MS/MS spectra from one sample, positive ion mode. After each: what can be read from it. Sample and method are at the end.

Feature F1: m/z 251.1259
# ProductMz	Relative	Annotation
59.0494	68	C3H7O+
85.0648	49	C5H9O+
93.0698	44	C7H9+
95.0491	40	C6H7O+
95.0852	37	C7H11+
98.9841	38
99.0440	59	C5H7O2+
107.0852	36	C8H11+
109.0648	58	C7H9O+
111.0805	41	C7H11O+
119.0854	34	C9H11+
123.0803	55	C8H11O+
125.0596	30	C7H9O2+
133.1011	45	C10H13+
135.0803	33	C9H11O+
151.1113	31	C10H15O+
169.1220	80	C10H17O2+
173.0955	38	C12H13O+
187.1116	37
191.1067	44	C12H15O2+
193.0842	37	C9H14NaO3+
205.1216	43
210.1097	33
215.1060	40
233.0789	53
233.1159	64
233.1530	41
251.1251	999	C12H20NaO4+ (precursor)
Result: Ion C12H20NaO4+, likely [M+Na]+ of C12H20O4; structure open. Another ion of the same compound would help confirm this. Confidence 0.84. Elutes at 2.6 min.

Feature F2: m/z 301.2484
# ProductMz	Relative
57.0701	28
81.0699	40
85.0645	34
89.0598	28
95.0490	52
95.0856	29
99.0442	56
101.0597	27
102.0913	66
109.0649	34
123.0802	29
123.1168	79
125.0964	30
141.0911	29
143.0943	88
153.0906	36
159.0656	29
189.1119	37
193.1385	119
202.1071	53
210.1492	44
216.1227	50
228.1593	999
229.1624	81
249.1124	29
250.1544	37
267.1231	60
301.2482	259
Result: By mass alone: 123.1168 C9H15+, 102.0913 C5H12NO+, 99.0442 C5H7O2+, 95.0490 C6H7O+. Ranked ion formulas (unconfirmed): C16H33N2O3+ (64% of fragment height). Elutes at 2.6 min.

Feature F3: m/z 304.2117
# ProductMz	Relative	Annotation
69.0335	28
113.0597	999	C6H9O2+
114.0628	41
137.0597	25
212.1645	221	C12H22NO2+
213.1675	49
223.1330	28
229.1630	29
230.1769	113
231.1791	29
241.1432	36
Result: Best ion formula, uncertain: C15H30NO5+. Confidence 0.84. Elutes at 2.5 min.

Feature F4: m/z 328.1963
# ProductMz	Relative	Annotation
73.0284	534	C3H5O2+
85.0648	31
87.0441	39
89.0596	999	C4H9O2+ (*CCOCCO)
90.0630	42
98.9841	177
99.0438	46	C5H7O2+
107.0702	35
109.0649	31
125.0962	36
133.0858	645	C6H13O3+ (*CCOCCOCCO)
134.0893	31
137.0597	35
140.0684	41
167.0703	32
175.0752	42	C11H11O2+
177.1120	189	C8H17O4+ (*CCOCCOCCOCCO)
195.1225	34
205.1063	43
211.0751	113
239.1481	47	C10H23O6+
243.0901	36
253.0858	33
264.8725	48
283.1748	624	C12H27O7+
284.1778	50
309.1670	85
311.1698	131	C13H27O8+
Result: Likely O=COCCOCCOCCOCCOCCOCCO (C13H26O8, [M+NH4]+). Confidence 0.73. Elutes at 2.7 min.
Chance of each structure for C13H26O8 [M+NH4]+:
- O=COCCOCCOCCOCCOCCOCCO, p=73%
- not listed, p=27%

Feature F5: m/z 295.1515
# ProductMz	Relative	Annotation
71.0492	63	C4H7O+
81.0699	53	C6H9+
87.0440	72	C4H7O2+
93.0699	43	C7H9+
95.0159	49
95.0490	48	C6H7O+
95.0856	88	C7H11+
99.0441	42	C5H7O2+
107.0855	46	C8H11+
109.0648	50	C7H9O+
109.1013	54	C8H13+
111.0805	46	C7H11O+
121.1011	56	C9H13+
125.0595	74	C7H9O2+
127.1115	57	C8H15O+
145.0673	41
149.1325	64	C11H17+
167.1426	78	C11H19O+
189.0937	92
209.1172	206	C12H17O3+
211.0750	131
237.1101	94	C11H18NaO4+
244.8862	50
267.1378	70
272.8819	57
277.1441	57
277.1802	48
295.1522	999	C14H24NaO5+ (precursor)
Result: Ion C14H24NaO5+, likely [M+Na]+ of C14H24O5; structure open. Confidence 0.79. Elutes at 2.6 min.

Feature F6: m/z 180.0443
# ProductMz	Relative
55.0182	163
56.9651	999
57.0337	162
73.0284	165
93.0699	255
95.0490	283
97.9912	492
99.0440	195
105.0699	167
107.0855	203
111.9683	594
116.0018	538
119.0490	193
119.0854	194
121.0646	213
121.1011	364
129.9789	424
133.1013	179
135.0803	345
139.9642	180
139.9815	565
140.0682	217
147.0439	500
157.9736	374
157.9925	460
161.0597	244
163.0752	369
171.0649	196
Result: By mass alone: 105.0699 C8H9+, 73.0284 C3H5O2+, 57.0337 C3H5O+, 55.0182 C3H3O+. Elutes at 2.7 min.

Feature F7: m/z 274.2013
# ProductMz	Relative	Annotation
95.0492	223	C6H7O+
95.0856	107	C7H11+
97.0647	107	C6H9O+
99.0441	353	C5H7O2+
109.0648	195	C7H9O+
123.0803	94	C8H11O+
135.0804	105	C9H11O+
137.0597	77	C8H9O2+
147.1167	117	C11H15+
151.1118	150
153.0910	647
158.9969	143
169.1222	233	C10H17O2+
177.0075	128
193.1223	73	C12H17O2+
210.9513	121
211.0613	104
211.1328	999	C12H19O3+
212.1649	65	C12H22NO2+
213.0779	177
221.1165	72
222.0831	281
229.1430	268	C12H21O4+
233.0777	68
239.1275	94
251.0342	63
257.0580	107
274.2014	388	C14H28NO4+ (precursor)
Result: Best ion formula, uncertain: C14H28NO4+. Confidence 0.63. Elutes at 2.4 min.

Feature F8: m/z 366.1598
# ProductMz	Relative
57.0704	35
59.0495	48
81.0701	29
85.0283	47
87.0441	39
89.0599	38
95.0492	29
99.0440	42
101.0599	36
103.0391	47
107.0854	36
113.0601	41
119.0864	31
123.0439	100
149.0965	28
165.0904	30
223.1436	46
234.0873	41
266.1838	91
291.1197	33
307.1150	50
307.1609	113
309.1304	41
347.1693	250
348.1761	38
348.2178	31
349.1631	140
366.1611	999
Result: Best ion formula, uncertain: C17H26NaO7+. What was isolated is the M+1 isotope of that ion. Confidence 0.50. Elutes at 2.5 min.

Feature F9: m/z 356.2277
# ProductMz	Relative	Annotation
73.0283	344	C3H5O2+
83.0490	124	C5H7O+
85.0647	112	C5H9O+
87.0441	321	C4H7O2+
89.0596	999	C4H9O2+
95.0491	267	C6H7O+
95.0853	223	C7H11+
99.0439	313	C5H7O2+
101.0597	978	C5H9O2+
103.0390	270	C4H7O3+
109.0645	112	C7H9O+
114.0912	107
121.0648	123	C8H9O+
133.0860	739	C6H13O3+
137.0598	110	C8H9O2+
145.0495	305	C6H9O4+
153.0909	86	C9H13O2+
177.1113	268	C8H17O4+
181.0494	112	C9H9O4+
215.0887	130
239.1485	130	C10H23O6+
255.0309	342
283.1759	751	C12H27O7+
311.0568	322
311.1692	615	C13H27O8+
315.0873	238
337.1639	517
339.1782	329
Result: Ion C15H34NO8+, likely [M+NH4]+ of C15H30O8; structure open. This scan alone may not settle the call. Confidence 0.92. Elutes at 2.6 min.
Chance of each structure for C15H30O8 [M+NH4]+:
- OCCOCCOCCOCCOCCOCCOCC1CO1, p=10%
- O=CCCOCCOCCOCCOCCOCCOCCO (in silico), p=5%
- CC(=O)COCCOCCOCCOCCOCCOCCO (in silico), p=3%
- not listed, p=82%

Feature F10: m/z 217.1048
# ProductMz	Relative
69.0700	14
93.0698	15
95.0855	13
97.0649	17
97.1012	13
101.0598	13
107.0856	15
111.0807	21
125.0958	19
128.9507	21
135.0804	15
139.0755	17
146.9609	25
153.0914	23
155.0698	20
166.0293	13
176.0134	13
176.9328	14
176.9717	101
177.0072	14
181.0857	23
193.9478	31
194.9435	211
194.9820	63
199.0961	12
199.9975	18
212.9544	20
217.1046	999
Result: By mass alone: 155.0698 C8H11O3+, 107.0856 C8H11+, 93.0698 C7H9+. Elutes at 2.5 min.

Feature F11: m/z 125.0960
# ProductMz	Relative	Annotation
55.0182	62	C3H3O+
55.0545	153	C4H7+
65.0387	80	C5H5+
67.0544	55	C5H7+
69.0335	154	C4H5O+
69.0699	104	C5H9+
79.0542	287	C6H7+
80.0496	127
81.0336	62	C5H5O+
81.0698	216	C6H9+
82.0653	65
83.0490	479	C5H7O+
84.0443	141
84.0557	45
84.9596	846
97.0284	194
97.0647	348	C6H9O+
97.1012	63	C7H13+
98.0600	110
102.9702	239
105.0701	41
107.0492	46
107.0606	51
107.0854	525	C8H11+
108.0443	164
111.0439	233
120.9806	182
125.0963	999	C8H13O+ (precursor)
Result: Best ion formula, uncertain: C8H13O+. May be an in-source fragment. Confidence 0.89. Elutes at 2.6 min.

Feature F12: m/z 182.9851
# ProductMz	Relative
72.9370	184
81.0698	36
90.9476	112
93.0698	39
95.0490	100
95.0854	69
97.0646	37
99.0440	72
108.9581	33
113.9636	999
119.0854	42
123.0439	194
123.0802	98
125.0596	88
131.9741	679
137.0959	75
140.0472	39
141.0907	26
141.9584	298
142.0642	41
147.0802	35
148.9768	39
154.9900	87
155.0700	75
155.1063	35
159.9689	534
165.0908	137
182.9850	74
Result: Likely iron adduct ion: FeC5H7N2O2+. This scan alone may not settle the call. Confidence 0.92. Elutes at 2.6 min.

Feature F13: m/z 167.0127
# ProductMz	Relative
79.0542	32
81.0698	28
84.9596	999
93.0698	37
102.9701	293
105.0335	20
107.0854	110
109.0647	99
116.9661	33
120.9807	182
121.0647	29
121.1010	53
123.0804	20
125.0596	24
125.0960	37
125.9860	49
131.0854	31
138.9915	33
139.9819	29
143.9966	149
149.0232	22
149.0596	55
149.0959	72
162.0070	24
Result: Likely inorganic or metal-containing ion. Confidence 0.80. Elutes at 2.6 min.

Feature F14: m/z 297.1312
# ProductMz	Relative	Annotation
57.0701	65	C4H9+
59.0494	49	C3H7O+
71.0855	66	C5H11+
81.0699	84	C6H9+
87.0441	266	C4H7O2+
89.0597	238	C4H9O2+
95.0490	46	C6H7O+
95.0854	72	C7H11+
99.0442	54	C5H7O2+
103.0390	307	C4H7O3+
107.0491	55	C7H7O+
109.0648	63	C7H9O+
109.1010	54	C8H13+
111.0804	51	C7H11O+
131.0703	81	C6H11O3+
133.0860	114	C6H13O3+
155.0316	109	C5H8NaO4+
161.0957	60	C11H13O+
165.0892	55	C8H14NaO2+
175.0963	45	C8H15O4+
177.1121	54	C8H17O4+
232.9274	46
239.1250	113	C11H20NaO4+
250.9378	57
256.2635	230
279.1208	79	C13H20NaO5+
279.2314	71
297.1306	999	C13H22NaO6+ (precursor)
Result: Best ion formula, uncertain: C13H22NaO6+. Another ion of the same compound would help confirm this. Confidence 0.53. Elutes at 2.4 min.

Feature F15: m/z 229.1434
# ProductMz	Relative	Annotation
55.0545	157	C4H7+
57.0337	143	C3H5O+
69.0701	130	C5H9+
83.0855	911	C6H11+
93.0700	104	C7H9+
95.0855	132	C7H11+
99.0442	157	C5H7O2+
107.0854	124	C8H11+
109.0648	81	C7H9O+
111.0804	623	C7H11O+
121.0648	100	C8H9O+
129.0908	140	C7H13O2+
131.0857	81	C10H11+
139.0753	136	C8H11O2+
149.0965	109	C10H13O+
153.0909	127	C9H13O2+
157.0859	314	C8H13O3+
167.1069	90	C10H15O2+
173.0957	264
175.0965	999	C8H15O4+
177.0910	95	C11H13O2+
189.1266	108
195.1001	124
196.1334	77
197.1169	86	C11H17O3+
213.1119	332	C11H17O4+
213.1288	98
214.1436	131
Result: Ion C12H21O4+, likely [M+H]+ of C12H20O4; structure open. Confidence 0.80. Elutes at 2.7 min.
Chance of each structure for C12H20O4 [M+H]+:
- 1,6-dioxacyclotetradecane-7,14-dione, O=C1CCCCCCC(=O)OCCCCO1, p=9%
- CC=CCOC(=O)CCCCCCC(=O)O (in silico), p=3%
- not listed, p=88%

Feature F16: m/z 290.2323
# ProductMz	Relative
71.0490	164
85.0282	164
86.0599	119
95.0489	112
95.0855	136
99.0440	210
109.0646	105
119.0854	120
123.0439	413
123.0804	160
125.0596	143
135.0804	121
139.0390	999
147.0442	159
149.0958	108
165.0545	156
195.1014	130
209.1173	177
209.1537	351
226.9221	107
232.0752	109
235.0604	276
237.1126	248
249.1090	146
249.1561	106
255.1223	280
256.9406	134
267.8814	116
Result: By mass alone: 86.0599 C4H8NO+, 85.0282 C4H5O2+, 71.0490 C4H7O+. Elutes at 2.7 min.

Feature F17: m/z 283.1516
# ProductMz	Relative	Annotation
89.0606	21	C4H9O2+
95.0491	6
95.0854	5
99.0439	11	C5H7O2+
133.0858	14	C6H13O3+
225.1099	6
247.1323	10
265.1409	176	C13H22NaO4+
266.1444	16
283.1508	999	C13H24NaO5+ (precursor)
Result: Ion C13H24NaO5+, likely [M+Na]+ of C13H24O5; structure open. Confidence 0.79. Elutes at 2.6 min.

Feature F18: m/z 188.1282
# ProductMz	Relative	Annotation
55.0545	29
67.0543	40	C5H7+
79.0542	35
81.0699	51	C6H9+
83.0854	83	C6H11+
88.0216	32
93.0698	41	C7H9+
95.0854	41	C7H11+
97.1011	169	C7H13+
107.0855	200	C8H11+
109.1012	29
123.0803	98	C8H11O+
124.0837	23
124.1121	74	C8H14N+
125.0960	266	C8H13O+
135.0804	179	C9H11O+
137.9870	33
141.0909	32
142.1226	173	C8H16NO+
144.0437	31
148.0183	31
152.1065	46	C9H14NO+
153.0909	188	C9H13O2+
165.9816	90
166.0289	99
170.1174	999	C9H16NO2+
171.1014	42	C9H15O3+
171.1194	78
Result: Tentatively 9-amino-9-oxononanoic acid, NC(=O)CCCCCCCC(=O)O (C9H17NO3, [M+H]+). Likely class: Fatty Acyls. Confidence 0.51. Elutes at 2.6 min.
Chance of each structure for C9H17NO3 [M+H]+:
- 9-amino-9-oxononanoic acid, NC(=O)CCCCCCCC(=O)O, p=51%
- 8-amino-7-oxononanoic acid, CC(N)C(=O)CCCCCC(=O)O, p=7%
- 8-amino-2-methyl-8-oxooctanoic acid, CC(CCCCCC(N)=O)C(=O)O, p=5%
- not listed, p=37%

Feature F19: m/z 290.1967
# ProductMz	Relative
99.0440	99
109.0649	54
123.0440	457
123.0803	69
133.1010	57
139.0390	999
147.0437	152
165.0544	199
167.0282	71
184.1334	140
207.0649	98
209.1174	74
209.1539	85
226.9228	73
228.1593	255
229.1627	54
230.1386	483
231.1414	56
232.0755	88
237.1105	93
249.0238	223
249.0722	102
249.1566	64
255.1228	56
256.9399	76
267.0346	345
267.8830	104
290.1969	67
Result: By mass alone: 99.0440 C5H7O2+. Elutes at 2.5 min.

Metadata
Source given for the study: built environment
MS platform: Q Exactive
Study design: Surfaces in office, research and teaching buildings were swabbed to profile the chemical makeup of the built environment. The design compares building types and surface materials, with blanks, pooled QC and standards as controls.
Sample: material: metal surface swab; surface location: door_handle_office; extract: 50% ethanol; method: C18 positive ESI Q Exactive Plus; setting: research building
Title: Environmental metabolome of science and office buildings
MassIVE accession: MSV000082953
